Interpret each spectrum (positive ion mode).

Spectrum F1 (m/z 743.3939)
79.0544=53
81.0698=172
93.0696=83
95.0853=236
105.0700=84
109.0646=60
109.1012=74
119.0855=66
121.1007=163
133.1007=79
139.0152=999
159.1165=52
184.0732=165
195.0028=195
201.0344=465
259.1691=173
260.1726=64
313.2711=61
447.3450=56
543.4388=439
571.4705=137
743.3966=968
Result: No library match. No confident formula. By mass alone: 159.1165 C12H15+, 121.1007 C9H13+, 119.0855 C9H11+, 109.1012 C8H13+, 109.0646 C7H9O+, 105.0700 C8H9+, 95.0853 C7H11+, 93.0696 C7H9+, 81.0698 C6H9+, 79.0544 C6H7+. Eluted at 10.7 min.

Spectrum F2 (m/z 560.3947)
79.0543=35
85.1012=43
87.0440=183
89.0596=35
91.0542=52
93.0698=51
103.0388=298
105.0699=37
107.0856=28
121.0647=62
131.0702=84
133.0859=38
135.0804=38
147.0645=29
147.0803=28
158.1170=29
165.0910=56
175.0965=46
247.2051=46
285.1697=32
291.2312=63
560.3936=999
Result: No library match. No confident formula. By mass alone: 165.0910 C10H13O2+, 158.1170 C8H16NO2+, 135.0804 C9H11O+, 131.0702 C6H11O3+, 121.0647 C8H9O+, 107.0856 C8H11+, 105.0699 C8H9+, 103.0388 C4H7O3+, 93.0698 C7H9+, 91.0542 C7H7+, 89.0596 C4H9O2+, 87.0440 C4H7O2+, 85.1012 C6H13+, 79.0543 C6H7+. Often a marker: 91.0542 (benzyl or tropylium); isomers are possible. Eluted at 10.6 min.

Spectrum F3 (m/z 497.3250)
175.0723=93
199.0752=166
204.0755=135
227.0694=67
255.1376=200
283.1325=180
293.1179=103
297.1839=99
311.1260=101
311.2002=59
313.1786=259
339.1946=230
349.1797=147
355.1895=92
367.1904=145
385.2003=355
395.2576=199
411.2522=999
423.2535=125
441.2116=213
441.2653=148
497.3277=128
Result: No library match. No confident formula. Eluted at 10.8 min.
